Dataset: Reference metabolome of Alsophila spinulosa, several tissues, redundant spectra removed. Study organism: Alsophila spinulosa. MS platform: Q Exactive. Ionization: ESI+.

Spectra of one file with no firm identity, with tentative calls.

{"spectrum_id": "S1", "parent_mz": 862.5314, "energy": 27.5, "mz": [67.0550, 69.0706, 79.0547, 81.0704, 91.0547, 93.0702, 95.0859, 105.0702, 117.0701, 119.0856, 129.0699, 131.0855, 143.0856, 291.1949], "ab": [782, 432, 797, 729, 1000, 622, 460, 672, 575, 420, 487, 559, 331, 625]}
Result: Best ion formula, uncertain: C47H76NO13+.
Peak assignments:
- m/z 67.0550 C5H7+
- m/z 69.0706 C5H9+
- m/z 79.0547 C6H7+
- m/z 81.0704 C6H9+
- m/z 91.0547 C7H7+
- m/z 93.0702 C7H9+
- m/z 95.0859 C7H11+
- m/z 105.0702 C8H9+
- m/z 117.0701 C9H9+
- m/z 119.0856 C9H11+
- m/z 129.0699 C10H9+
- m/z 131.0855 C10H11+
- m/z 143.0856 C11H11+
- m/z 291.1949 C18H27O3+

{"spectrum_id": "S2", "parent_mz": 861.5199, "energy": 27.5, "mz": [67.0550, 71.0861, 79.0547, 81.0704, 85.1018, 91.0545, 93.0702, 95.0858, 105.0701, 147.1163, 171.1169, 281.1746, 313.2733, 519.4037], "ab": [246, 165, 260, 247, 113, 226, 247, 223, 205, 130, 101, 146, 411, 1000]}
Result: Small ions: 171.1169 C13H15+, 105.0701 C8H9+, 95.0858 C7H11+, 93.0702 C7H9+, 91.0545 C7H7+, 81.0704 C6H9+, 79.0547 C6H7+, 71.0861 C5H11+. Often a marker: 91.0545 (benzyl or tropylium); isomers are possible. No formula scored well. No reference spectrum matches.

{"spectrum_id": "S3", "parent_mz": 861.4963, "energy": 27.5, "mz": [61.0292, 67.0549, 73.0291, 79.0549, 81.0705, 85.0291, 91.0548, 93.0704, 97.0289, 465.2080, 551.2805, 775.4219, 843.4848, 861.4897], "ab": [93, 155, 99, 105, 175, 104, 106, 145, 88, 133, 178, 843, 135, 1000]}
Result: Neutral losses: H2O to 843.4848. Small ions: 97.0289 C5H5O2+, 93.0704 C7H9+, 91.0548 C7H7+, 81.0705 C6H9+. No formula scored well. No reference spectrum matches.

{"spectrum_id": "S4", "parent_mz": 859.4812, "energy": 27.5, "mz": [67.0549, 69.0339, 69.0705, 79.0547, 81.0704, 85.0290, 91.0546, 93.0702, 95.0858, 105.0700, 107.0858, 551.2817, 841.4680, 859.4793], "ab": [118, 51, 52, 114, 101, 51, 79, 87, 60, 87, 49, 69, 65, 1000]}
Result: Best ion formula, uncertain: C45H72NaO14+.
Peak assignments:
- m/z 67.0549 C5H7+
- m/z 69.0339 C4H5O+
- m/z 69.0705 C5H9+
- m/z 79.0547 C6H7+
- m/z 81.0704 C6H9+
- m/z 85.0290 C4H5O2+
- m/z 91.0546 C7H7+
- m/z 93.0702 C7H9+
- m/z 95.0858 C7H11+
- m/z 105.0700 C8H9+
- m/z 107.0858 C8H11+
- m/z 551.2817 C27H44NaO10+
- m/z 859.4793 C45H72NaO14+ (precursor)

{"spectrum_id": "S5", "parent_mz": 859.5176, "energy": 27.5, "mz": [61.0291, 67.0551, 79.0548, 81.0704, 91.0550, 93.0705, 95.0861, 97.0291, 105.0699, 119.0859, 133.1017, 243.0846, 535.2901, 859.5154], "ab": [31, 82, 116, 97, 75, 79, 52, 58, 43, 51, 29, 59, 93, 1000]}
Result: Small ions: 133.1017 C10H13+, 119.0859 C9H11+, 105.0699 C8H9+, 95.0861 C7H11+, 93.0705 C7H9+, 81.0704 C6H9+, 79.0548 C6H7+. No formula scored well. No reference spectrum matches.

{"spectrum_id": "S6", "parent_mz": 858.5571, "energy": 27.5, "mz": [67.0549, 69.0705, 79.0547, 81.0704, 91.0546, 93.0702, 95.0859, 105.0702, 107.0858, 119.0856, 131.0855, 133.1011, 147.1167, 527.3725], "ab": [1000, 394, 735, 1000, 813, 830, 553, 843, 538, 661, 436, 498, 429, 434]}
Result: Best ion formula, uncertain: C45H80NO14+.
Peak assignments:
- m/z 67.0549 C5H7+
- m/z 69.0705 C5H9+
- m/z 79.0547 C6H7+
- m/z 81.0704 C6H9+
- m/z 91.0546 C7H7+
- m/z 93.0702 C7H9+
- m/z 95.0859 C7H11+
- m/z 105.0702 C8H9+
- m/z 107.0858 C8H11+
- m/z 119.0856 C9H11+
- m/z 131.0855 C10H11+
- m/z 133.1011 C10H13+
- m/z 147.1167 C11H15+

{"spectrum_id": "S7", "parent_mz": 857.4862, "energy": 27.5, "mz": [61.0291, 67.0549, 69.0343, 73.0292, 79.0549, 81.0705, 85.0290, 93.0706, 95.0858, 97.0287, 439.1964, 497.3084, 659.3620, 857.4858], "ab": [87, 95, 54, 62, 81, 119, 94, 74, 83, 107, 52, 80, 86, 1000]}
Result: Small ions: 97.0287 C5H5O2+, 95.0858 C7H11+, 85.0290 C4H5O2+. No formula scored well. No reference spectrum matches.

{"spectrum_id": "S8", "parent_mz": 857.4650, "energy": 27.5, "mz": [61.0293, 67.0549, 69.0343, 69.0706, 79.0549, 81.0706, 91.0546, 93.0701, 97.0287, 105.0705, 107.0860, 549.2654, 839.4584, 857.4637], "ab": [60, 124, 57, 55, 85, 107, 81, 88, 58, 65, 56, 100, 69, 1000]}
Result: Small ions: 107.0860 C8H11+, 105.0705 C8H9+, 97.0287 C5H5O2+, 93.0701 C7H9+, 91.0546 C7H7+. Often a marker: 91.0546 (benzyl or tropylium); isomers are possible. No formula scored well. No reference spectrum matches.

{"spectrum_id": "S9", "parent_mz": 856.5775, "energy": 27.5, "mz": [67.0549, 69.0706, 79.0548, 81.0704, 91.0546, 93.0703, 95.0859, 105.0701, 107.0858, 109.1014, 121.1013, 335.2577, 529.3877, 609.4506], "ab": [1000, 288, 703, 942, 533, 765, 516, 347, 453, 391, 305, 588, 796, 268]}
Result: Small ions: 121.1013 C9H13+, 109.1014 C8H13+, 107.0858 C8H11+, 105.0701 C8H9+, 95.0859 C7H11+, 93.0703 C7H9+, 91.0546 C7H7+, 81.0704 C6H9+, 79.0548 C6H7+. Often a marker: 91.0546 (benzyl or tropylium); isomers are possible. No formula scored well. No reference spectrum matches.

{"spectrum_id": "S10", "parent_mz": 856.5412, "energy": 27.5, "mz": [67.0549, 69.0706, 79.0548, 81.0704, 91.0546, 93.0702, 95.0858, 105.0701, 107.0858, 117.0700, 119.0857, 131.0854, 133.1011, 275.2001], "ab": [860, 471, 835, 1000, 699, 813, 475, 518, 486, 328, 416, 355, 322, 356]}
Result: Small ions: 133.1011 C10H13+, 131.0854 C10H11+, 119.0857 C9H11+, 117.0700 C9H9+, 107.0858 C8H11+, 105.0701 C8H9+, 95.0858 C7H11+, 93.0702 C7H9+, 91.0546 C7H7+, 81.0704 C6H9+, 79.0548 C6H7+. Often a marker: 91.0546 (benzyl or tropylium); isomers are possible. No formula scored well. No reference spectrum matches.

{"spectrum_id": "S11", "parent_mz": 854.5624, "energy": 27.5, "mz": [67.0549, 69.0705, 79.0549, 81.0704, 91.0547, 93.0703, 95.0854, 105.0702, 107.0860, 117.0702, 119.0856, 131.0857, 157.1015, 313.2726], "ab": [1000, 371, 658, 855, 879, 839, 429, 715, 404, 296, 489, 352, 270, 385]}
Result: Small ions: 157.1015 C12H13+, 131.0857 C10H11+, 119.0856 C9H11+, 117.0702 C9H9+, 107.0860 C8H11+, 105.0702 C8H9+, 95.0854 C7H11+, 93.0703 C7H9+, 91.0547 C7H7+, 81.0704 C6H9+. Often a marker: 91.0547 (benzyl or tropylium); isomers are possible. No formula scored well. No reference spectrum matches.

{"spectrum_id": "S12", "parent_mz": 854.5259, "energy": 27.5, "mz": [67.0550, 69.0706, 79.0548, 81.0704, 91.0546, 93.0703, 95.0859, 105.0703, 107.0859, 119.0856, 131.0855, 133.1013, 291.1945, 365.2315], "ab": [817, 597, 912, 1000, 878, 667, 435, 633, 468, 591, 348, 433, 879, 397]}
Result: Small ions: 133.1013 C10H13+, 131.0855 C10H11+, 119.0856 C9H11+, 107.0859 C8H11+, 105.0703 C8H9+, 95.0859 C7H11+, 93.0703 C7H9+, 91.0546 C7H7+, 81.0704 C6H9+, 79.0548 C6H7+. Often a marker: 91.0546 (benzyl or tropylium); isomers are possible. No formula scored well. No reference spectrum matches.

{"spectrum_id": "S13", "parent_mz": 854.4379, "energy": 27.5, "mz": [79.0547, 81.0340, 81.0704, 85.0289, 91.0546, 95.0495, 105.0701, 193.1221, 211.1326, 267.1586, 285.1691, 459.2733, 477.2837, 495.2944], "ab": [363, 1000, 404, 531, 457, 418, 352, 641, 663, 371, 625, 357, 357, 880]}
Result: Best ion formula, uncertain: C39H68NO19+.
Peak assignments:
- m/z 79.0547 C6H7+
- m/z 81.0340 C5H5O+
- m/z 81.0704 C6H9+
- m/z 85.0289 C4H5O2+
- m/z 91.0546 C7H7+
- m/z 95.0495 C6H7O+
- m/z 105.0701 C8H9+
- m/z 193.1221 C12H17O2+
- m/z 211.1326 C12H19O3+
- m/z 267.1586 C15H23O4+
- m/z 285.1691 C15H25O5+
- m/z 459.2733 C27H39O6+
- m/z 477.2837 C27H41O7+
- m/z 495.2944 C27H43O8+

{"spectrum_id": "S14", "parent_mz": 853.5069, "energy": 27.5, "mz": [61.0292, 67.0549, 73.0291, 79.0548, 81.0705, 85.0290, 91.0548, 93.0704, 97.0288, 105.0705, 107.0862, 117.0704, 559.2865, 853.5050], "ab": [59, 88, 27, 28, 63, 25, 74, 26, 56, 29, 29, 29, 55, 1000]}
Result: Small ions: 117.0704 C9H9+, 105.0705 C8H9+, 97.0288 C5H5O2+, 93.0704 C7H9+, 91.0548 C7H7+, 85.0290 C4H5O2+, 79.0548 C6H7+. Often a marker: 91.0548 (benzyl or tropylium); isomers are possible. No formula scored well. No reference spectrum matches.

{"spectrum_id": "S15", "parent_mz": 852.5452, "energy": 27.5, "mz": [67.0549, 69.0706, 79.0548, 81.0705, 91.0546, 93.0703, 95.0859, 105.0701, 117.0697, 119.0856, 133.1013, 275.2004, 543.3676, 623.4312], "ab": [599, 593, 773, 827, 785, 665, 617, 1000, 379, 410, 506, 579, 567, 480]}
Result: Small ions: 133.1013 C10H13+, 119.0856 C9H11+, 117.0697 C9H9+, 105.0701 C8H9+, 95.0859 C7H11+, 93.0703 C7H9+, 91.0546 C7H7+, 81.0705 C6H9+, 79.0548 C6H7+. Often a marker: 91.0546 (benzyl or tropylium); isomers are possible. No formula scored well. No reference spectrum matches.

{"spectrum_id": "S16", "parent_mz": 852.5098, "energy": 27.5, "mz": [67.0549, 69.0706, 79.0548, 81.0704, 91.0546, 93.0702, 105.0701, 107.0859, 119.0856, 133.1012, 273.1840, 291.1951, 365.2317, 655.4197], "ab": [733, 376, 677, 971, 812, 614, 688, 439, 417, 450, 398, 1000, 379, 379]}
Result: Small ions: 133.1012 C10H13+, 119.0856 C9H11+, 107.0859 C8H11+, 105.0701 C8H9+, 93.0702 C7H9+, 91.0546 C7H7+, 81.0704 C6H9+, 79.0548 C6H7+. Often a marker: 91.0546 (benzyl or tropylium); isomers are possible. No formula scored well. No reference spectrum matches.

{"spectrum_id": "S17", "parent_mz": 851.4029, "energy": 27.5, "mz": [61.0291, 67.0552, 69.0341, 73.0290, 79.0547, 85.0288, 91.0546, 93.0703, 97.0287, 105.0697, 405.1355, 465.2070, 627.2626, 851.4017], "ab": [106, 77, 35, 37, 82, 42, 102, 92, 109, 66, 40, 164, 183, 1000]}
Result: Small ions: 105.0697 C8H9+, 97.0287 C5H5O2+, 93.0703 C7H9+, 91.0546 C7H7+, 85.0288 C4H5O2+, 79.0547 C6H7+, 73.0290 C3H5O2+. Often a marker: 91.0546 (benzyl or tropylium); isomers are possible. No formula scored well. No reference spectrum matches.

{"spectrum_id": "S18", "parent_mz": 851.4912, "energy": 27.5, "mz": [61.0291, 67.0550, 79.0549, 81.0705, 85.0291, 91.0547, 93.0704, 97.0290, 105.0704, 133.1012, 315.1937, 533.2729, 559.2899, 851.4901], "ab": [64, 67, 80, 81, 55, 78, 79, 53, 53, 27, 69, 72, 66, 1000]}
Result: Small ions: 133.1012 C10H13+, 105.0704 C8H9+, 97.0290 C5H5O2+, 93.0704 C7H9+, 91.0547 C7H7+. Often a marker: 91.0547 (benzyl or tropylium); isomers are possible. No formula scored well. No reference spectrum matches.

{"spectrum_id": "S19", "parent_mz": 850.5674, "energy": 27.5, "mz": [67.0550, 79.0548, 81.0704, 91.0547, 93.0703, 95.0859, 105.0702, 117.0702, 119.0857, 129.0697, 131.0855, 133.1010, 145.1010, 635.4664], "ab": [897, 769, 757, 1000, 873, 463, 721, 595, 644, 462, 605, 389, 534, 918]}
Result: Small ions: 145.1010 C11H13+, 133.1010 C10H13+, 131.0855 C10H11+, 129.0697 C10H9+, 119.0857 C9H11+, 117.0702 C9H9+, 105.0702 C8H9+, 95.0859 C7H11+, 93.0703 C7H9+, 91.0547 C7H7+, 81.0704 C6H9+, 79.0548 C6H7+. Often a marker: 91.0547 (benzyl or tropylium); isomers are possible. No formula scored well. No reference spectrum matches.

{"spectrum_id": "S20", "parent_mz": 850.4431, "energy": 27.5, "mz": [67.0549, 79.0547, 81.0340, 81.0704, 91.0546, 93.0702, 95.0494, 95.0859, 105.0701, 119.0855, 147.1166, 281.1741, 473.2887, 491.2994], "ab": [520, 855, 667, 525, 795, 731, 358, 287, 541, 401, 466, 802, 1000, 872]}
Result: C40H68NO18+; most likely C40H64O18 as [M+NH4]+. No structure assigned.
Peak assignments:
- m/z 67.0549 C5H7+
- m/z 79.0547 C6H7+
- m/z 81.0340 C5H5O+
- m/z 81.0704 C6H9+
- m/z 91.0546 C7H7+
- m/z 93.0702 C7H9+
- m/z 95.0494 C6H7O+
- m/z 95.0859 C7H11+
- m/z 105.0701 C8H9+
- m/z 119.0855 C9H11+
- m/z 147.1166 C11H15+
- m/z 281.1741 C16H25O4+
- m/z 473.2887 C28H41O6+
- m/z 491.2994 C28H43O7+

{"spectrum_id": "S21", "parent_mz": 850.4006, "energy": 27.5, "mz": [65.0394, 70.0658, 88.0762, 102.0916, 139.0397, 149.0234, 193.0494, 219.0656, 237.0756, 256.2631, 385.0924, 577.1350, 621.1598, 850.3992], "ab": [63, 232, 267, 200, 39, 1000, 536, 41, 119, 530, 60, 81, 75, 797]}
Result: Small ions: 102.0916 C5H12NO+, 88.0762 C4H10NO+. No formula scored well. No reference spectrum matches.

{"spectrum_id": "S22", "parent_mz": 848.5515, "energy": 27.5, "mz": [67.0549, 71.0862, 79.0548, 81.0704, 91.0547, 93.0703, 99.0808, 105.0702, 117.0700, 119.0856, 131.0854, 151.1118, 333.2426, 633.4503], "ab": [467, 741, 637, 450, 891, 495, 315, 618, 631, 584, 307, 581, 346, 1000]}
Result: Small ions: 151.1118 C10H15O+, 131.0854 C10H11+, 119.0856 C9H11+, 117.0700 C9H9+, 105.0702 C8H9+, 99.0808 C6H11O+, 93.0703 C7H9+, 91.0547 C7H7+, 81.0704 C6H9+, 79.0548 C6H7+. Often a marker: 91.0547 (benzyl or tropylium); isomers are possible. No formula scored well. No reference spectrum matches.

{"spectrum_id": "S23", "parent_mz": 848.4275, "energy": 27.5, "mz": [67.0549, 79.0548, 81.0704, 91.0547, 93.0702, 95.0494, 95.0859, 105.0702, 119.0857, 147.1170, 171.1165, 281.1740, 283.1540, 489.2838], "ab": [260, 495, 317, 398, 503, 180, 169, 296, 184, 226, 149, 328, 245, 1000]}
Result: C40H66NO18+; most likely C40H62O18 as [M+NH4]+. No structure assigned.
Peak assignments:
- m/z 67.0549 C5H7+
- m/z 79.0548 C6H7+
- m/z 81.0704 C6H9+
- m/z 91.0547 C7H7+
- m/z 93.0702 C7H9+
- m/z 95.0494 C6H7O+
- m/z 95.0859 C7H11+
- m/z 105.0702 C8H9+
- m/z 119.0857 C9H11+
- m/z 147.1170 C11H15+
- m/z 171.1165 C13H15+
- m/z 281.1740 C16H25O4+
- m/z 283.1540 C15H23O5+
- m/z 489.2838 C28H41O7+

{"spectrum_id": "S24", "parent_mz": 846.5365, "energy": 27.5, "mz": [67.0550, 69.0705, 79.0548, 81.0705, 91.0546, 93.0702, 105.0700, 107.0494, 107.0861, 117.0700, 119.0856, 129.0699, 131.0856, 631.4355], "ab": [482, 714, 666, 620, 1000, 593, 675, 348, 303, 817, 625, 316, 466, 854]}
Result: Small ions: 131.0856 C10H11+, 129.0699 C10H9+, 119.0856 C9H11+, 117.0700 C9H9+, 107.0861 C8H11+, 107.0494 C7H7O+, 105.0700 C8H9+, 93.0702 C7H9+, 91.0546 C7H7+, 79.0548 C6H7+. Often a marker: 91.0546 (benzyl or tropylium); isomers are possible. No formula scored well. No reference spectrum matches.

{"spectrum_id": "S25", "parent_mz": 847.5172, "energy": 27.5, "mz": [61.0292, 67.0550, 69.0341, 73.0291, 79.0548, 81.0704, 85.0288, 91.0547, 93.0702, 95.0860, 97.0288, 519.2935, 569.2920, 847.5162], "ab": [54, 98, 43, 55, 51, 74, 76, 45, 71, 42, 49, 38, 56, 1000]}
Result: Small ions: 97.0288 C5H5O2+, 95.0860 C7H11+, 93.0702 C7H9+, 91.0547 C7H7+, 85.0288 C4H5O2+, 81.0704 C6H9+, 79.0548 C6H7+. Often a marker: 91.0547 (benzyl or tropylium); isomers are possible. No formula scored well. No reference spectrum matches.

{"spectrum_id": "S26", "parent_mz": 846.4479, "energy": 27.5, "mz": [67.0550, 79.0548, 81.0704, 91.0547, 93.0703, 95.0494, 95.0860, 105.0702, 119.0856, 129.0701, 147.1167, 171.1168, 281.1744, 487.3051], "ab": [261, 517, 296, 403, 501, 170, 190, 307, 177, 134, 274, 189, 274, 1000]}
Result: C41H68NO17+; most likely C41H64O17 as [M+NH4]+. No structure assigned.
Peak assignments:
- m/z 67.0550 C5H7+
- m/z 79.0548 C6H7+
- m/z 81.0704 C6H9+
- m/z 91.0547 C7H7+
- m/z 93.0703 C7H9+
- m/z 95.0494 C6H7O+
- m/z 95.0860 C7H11+
- m/z 105.0702 C8H9+
- m/z 119.0856 C9H11+
- m/z 129.0701 C10H9+
- m/z 147.1167 C11H15+
- m/z 171.1168 C13H15+
- m/z 281.1744 C16H25O4+
- m/z 487.3051 C29H43O6+

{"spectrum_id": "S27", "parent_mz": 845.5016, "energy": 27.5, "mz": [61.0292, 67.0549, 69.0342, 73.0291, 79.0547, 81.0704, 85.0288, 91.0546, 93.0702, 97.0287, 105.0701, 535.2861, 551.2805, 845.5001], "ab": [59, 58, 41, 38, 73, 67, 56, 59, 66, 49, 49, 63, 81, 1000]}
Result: Small ions: 105.0701 C8H9+, 97.0287 C5H5O2+, 93.0702 C7H9+, 91.0546 C7H7+, 85.0288 C4H5O2+, 81.0704 C6H9+, 79.0547 C6H7+. Often a marker: 91.0546 (benzyl or tropylium); isomers are possible. No formula scored well. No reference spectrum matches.

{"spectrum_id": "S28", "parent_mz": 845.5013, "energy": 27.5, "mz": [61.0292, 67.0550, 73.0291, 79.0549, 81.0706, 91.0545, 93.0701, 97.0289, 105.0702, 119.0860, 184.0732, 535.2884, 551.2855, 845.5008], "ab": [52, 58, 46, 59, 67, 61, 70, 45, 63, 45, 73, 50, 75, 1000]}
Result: Small ions: 119.0860 C9H11+, 105.0702 C8H9+, 97.0289 C5H5O2+, 93.0701 C7H9+, 91.0545 C7H7+. Often a marker: 91.0545 (benzyl or tropylium); isomers are possible. No formula scored well. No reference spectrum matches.

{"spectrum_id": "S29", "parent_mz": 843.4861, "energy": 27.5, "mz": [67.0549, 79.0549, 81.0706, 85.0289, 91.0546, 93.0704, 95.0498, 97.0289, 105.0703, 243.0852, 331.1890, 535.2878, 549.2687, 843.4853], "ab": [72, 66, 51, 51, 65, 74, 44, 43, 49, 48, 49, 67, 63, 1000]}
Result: Small ions: 105.0703 C8H9+, 97.0289 C5H5O2+, 93.0704 C7H9+, 91.0546 C7H7+, 85.0289 C4H5O2+. Often a marker: 91.0546 (benzyl or tropylium); isomers are possible. No formula scored well. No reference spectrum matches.
